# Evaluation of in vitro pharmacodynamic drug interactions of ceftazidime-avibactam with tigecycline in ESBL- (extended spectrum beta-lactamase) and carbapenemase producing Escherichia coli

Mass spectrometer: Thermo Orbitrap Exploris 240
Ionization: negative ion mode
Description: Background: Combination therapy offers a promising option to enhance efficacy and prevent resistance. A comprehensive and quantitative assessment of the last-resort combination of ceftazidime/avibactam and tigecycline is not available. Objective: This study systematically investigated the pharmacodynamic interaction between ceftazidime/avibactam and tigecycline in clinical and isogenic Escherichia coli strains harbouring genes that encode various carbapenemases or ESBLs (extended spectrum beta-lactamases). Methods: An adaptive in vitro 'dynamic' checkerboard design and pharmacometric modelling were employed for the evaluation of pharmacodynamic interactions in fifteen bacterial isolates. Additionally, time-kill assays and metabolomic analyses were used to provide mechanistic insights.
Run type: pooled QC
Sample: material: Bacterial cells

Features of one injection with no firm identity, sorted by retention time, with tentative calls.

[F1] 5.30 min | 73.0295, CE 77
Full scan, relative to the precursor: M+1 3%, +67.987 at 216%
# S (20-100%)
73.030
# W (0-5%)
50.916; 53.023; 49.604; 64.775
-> Composition C3H5O2-; not identified further. This scan alone may not settle the call.

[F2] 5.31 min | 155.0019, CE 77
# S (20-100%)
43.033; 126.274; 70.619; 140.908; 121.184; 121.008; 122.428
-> Best ion formula, uncertain: C3H7O5S-. This ion alone may not settle the call. Much of the strong signal is not assigned to this ion.

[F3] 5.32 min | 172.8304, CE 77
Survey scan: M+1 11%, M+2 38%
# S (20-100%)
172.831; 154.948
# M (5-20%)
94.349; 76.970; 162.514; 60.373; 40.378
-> Likely inorganic or metal-containing ion. This scan alone may not settle the call. Estimated probability 0.78.

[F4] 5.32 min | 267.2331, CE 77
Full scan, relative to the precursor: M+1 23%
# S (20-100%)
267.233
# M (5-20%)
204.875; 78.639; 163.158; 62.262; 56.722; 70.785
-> Best ion formula, uncertain: C17H31O2-. This scan alone may not settle the call.

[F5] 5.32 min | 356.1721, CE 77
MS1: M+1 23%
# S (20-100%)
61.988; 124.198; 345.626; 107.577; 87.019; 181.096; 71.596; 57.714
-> Best ion formula, uncertain: C17H26NO7-. This scan alone may not settle the call. Much of the strong signal is not assigned to this ion.

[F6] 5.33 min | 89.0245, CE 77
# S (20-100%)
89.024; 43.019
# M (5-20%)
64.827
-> Composition C3H5O3-; not identified further. This scan alone may not settle the call. Estimated probability 0.98.
Peaks: 43.019 = C2H3O- (CH2O2 lost) | 89.024 = C3H5O3- precursor

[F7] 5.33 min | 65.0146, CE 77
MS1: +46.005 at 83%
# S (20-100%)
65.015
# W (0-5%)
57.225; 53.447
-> Best ion formula, uncertain: C3HN2-. This scan alone may not settle the call.

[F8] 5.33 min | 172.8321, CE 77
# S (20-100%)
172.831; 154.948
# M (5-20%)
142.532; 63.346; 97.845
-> Likely inorganic or metal-containing ion. This scan alone may not settle the call. Estimated probability 0.78.

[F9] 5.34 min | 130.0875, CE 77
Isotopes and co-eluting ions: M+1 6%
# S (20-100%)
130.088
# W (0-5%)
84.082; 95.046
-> Composition C6H12NO2-; not identified further. Class: Carboxylic acids and derivatives. This scan alone may not settle the call. Estimated probability 0.98.
Peaks: 84.082 = C5H10N- (CH2O2 lost) | 130.088 = C6H12NO2- precursor

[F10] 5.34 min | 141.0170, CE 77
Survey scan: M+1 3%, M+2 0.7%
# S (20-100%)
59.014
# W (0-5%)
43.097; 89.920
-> Best ion formula, uncertain: C4H6NaO4-. This ion alone may not settle the call. Estimated probability 0.83.
Peaks: 59.014 = C2H3O2- (C2H3NaO2 lost)

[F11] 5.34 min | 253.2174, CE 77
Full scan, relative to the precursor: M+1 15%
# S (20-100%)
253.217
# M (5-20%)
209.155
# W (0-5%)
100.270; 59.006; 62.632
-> Composition C16H29O2-; not identified further. This scan alone may not settle the call.

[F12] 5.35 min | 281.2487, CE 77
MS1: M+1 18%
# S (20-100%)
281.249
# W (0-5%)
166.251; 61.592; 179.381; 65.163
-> Composition C18H33O2-; not identified further. This scan alone may not settle the call.

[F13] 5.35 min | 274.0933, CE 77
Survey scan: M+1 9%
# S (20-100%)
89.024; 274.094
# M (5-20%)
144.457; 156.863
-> Ion C11H16NO7-, likely [M-H]- of C11H17NO7; structure open. This scan alone may not settle the call. Estimated probability 0.86.
Ranked candidates for C11H17NO7 [M-H]-: CC(O)=NC1C2OCC(O2)C(O)C1OC(C)C(=O)O 37% | CC(=O)NC1C2COC(O2)C(O)C1OC(C)C(=O)O 9% | none of these 54%
Peaks: 89.024 = C3H5O3- (C8H11NO4 lost) | 274.094 = C11H16NO7- precursor

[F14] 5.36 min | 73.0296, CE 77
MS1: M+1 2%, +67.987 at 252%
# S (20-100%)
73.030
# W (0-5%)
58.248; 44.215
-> Best ion formula, uncertain: C3H5O2-. This scan alone may not settle the call.

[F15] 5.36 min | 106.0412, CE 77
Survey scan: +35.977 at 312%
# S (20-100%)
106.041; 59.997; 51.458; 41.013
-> Composition C5H4N3-; not identified further. This scan alone may not settle the call. Much of the strong signal is not assigned to this ion.

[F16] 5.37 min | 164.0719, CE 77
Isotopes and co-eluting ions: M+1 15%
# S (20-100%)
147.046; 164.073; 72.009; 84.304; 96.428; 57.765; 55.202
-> [M-H]- of C9H11NO2: Phenylalanine, NC(Cc1ccccc1)C(=O)O. Class: Carboxylic acids and derivatives. Estimated probability 0.97.
Ranked candidates for C9H11NO2 [M-H]-: Phenylalanine, NC(Cc1ccccc1)C(=O)O 97% | none of these 3%
Peaks: 72.009 = C2H2NO2- (C7H8 lost) | 147.046 = C9H7O2- (NH3 lost) | 164.073 = C9H10NO2- precursor

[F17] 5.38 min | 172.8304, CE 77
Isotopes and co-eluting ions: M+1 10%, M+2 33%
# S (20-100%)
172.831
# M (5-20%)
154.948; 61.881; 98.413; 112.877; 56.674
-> Likely inorganic or metal-containing ion. This scan alone may not settle the call. Estimated probability 0.78.

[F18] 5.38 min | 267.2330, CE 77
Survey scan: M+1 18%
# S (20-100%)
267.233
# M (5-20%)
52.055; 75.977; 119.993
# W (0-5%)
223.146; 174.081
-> Best ion formula, uncertain: C17H31O2-.

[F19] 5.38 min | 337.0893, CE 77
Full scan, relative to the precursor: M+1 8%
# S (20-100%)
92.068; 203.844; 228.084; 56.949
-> Best ion formula, uncertain: C11H17N2O10-. Much of the strong signal is not assigned to this ion.
